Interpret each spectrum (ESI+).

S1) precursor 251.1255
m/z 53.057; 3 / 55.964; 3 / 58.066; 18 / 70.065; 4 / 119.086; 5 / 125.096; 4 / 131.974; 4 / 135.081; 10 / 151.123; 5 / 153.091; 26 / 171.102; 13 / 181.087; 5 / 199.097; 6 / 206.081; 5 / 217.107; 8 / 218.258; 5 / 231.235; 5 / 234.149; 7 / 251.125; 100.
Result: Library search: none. Formula: undetermined. Fragments with one fitting formula: 171.102 C9H15O3+, 153.091 C9H13O2+, 125.096 C8H13O+, 70.065 C4H8N+, 58.066 C3H8N+. Retention 2.1 min.

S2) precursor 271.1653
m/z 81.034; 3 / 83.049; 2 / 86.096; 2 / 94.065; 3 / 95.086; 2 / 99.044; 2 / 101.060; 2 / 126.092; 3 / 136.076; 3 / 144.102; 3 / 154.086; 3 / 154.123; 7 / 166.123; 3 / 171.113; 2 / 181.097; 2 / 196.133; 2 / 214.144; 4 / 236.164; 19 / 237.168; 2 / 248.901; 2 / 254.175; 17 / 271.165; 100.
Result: Tentative composition C13H23N2O4+. This scan alone may not settle the call. Retention 2.1 min.
Fragment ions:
m/z 81.034 C5H5O+
m/z 83.049 C5H7O+
m/z 86.096 C5H12N+
m/z 94.065 C6H8N+
m/z 95.086 C7H11+
m/z 99.044 C5H7O2+
m/z 101.060 C5H9O2+
m/z 126.092 C7H12NO+
m/z 136.076 C8H10NO+
m/z 144.102 C7H14NO2+
m/z 154.086 C8H12NO2+
m/z 154.123 C9H16NO+
m/z 166.123 C10H16NO+
m/z 171.113 C8H15N2O2+
m/z 181.097 C9H13N2O2+
m/z 196.133 C11H18NO2+
m/z 214.144 C11H20NO3+
m/z 271.165 C13H23N2O4+ (precursor)

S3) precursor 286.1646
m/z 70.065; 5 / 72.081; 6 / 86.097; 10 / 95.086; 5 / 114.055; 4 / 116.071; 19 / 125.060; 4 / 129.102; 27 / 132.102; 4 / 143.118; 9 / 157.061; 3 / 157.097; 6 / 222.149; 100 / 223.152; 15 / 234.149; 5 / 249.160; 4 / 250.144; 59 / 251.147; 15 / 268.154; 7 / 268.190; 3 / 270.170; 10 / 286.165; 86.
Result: Tentative composition C14H24NO5+. This scan alone may not settle the call. Retention 2.1 min.
Fragment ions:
m/z 70.065 C4H8N+
m/z 72.081 C4H10N+
m/z 86.097 C5H12N+
m/z 95.086 C7H11+
m/z 114.055 C5H8NO2+
m/z 116.071 C5H10NO2+
m/z 125.060 C7H9O2+
m/z 222.149 C13H20NO2+
m/z 250.144 C14H20NO3+
m/z 268.154 C14H22NO4+
m/z 286.165 C14H24NO5+ (precursor)

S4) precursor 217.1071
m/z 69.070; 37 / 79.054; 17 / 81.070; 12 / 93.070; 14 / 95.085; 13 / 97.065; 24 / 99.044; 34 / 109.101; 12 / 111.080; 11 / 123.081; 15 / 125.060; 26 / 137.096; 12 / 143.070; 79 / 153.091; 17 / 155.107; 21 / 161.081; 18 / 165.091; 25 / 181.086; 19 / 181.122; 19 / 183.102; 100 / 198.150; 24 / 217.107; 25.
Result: Ion C10H17O5+, likely [M+H]+ of C10H16O5; structure open. Retention 2.1 min.
Fragment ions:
m/z 69.070 C5H9+
m/z 79.054 C6H7+
m/z 81.070 C6H9+
m/z 93.070 C7H9+
m/z 95.085 C7H11+
m/z 97.065 C6H9O+
m/z 99.044 C5H7O2+
m/z 109.101 C8H13+
m/z 111.080 C7H11O+
m/z 123.081 C8H11O+
m/z 125.060 C7H9O2+
m/z 137.096 C9H13O+
m/z 143.070 C7H11O3+
m/z 153.091 C9H13O2+
m/z 155.107 C9H15O2+
m/z 161.081 C7H13O4+
m/z 181.086 C10H13O3+
m/z 217.107 C10H17O5+ (precursor)

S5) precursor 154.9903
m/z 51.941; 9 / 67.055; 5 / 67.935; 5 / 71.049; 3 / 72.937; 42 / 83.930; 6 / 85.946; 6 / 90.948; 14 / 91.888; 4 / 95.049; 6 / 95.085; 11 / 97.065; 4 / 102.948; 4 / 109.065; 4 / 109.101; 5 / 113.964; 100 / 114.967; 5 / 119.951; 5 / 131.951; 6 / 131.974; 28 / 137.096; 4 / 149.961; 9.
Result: Reads as iron adduct ion (FeC4H7N2O+). Retention 2.2 min.

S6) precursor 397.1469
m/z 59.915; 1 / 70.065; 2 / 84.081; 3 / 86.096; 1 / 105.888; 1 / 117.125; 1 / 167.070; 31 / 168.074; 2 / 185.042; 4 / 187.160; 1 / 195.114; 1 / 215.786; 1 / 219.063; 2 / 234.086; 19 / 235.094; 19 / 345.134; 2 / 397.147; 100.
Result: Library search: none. Formula: undetermined. Losses from the precursor: C6H10O5 to 235.094. Fragments with one fitting formula: 84.081 C5H10N+, 70.065 C4H8N+. Retention 2.2 min.

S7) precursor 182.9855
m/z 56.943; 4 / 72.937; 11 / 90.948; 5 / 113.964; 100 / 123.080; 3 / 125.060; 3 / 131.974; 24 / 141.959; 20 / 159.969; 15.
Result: Likely inorganic or metal-containing ion. Retention 2.2 min.

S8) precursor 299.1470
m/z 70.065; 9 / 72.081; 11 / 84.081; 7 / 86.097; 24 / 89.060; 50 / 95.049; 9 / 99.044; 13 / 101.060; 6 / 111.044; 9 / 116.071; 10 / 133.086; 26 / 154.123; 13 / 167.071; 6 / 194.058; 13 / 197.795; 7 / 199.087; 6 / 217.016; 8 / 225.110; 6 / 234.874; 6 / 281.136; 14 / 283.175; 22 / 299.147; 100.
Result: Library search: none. Formula: undetermined. Losses from the precursor: H2O to 281.136. Fragments with one fitting formula: 154.123 C9H16NO+, 133.086 C6H13O3+, 116.071 C5H10NO2+, 111.044 C6H7O2+, 101.060 C5H9O2+, 99.044 C5H7O2+, 95.049 C6H7O+, 89.060 C4H9O2+, 86.097 C5H12N+, 84.081 C5H10N+, 72.081 C4H10N+, 70.065 C4H8N+. Retention 2.2 min.

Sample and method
Species: Homo sapiens
Instrument: Q Exactive
Preparation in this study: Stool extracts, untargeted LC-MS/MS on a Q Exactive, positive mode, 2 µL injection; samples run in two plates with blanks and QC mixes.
Clinical group: schizophrenia
Material: stool
Method: positive mode, Q Exactive
Dataset: Schizophrenia and aging study
Accession: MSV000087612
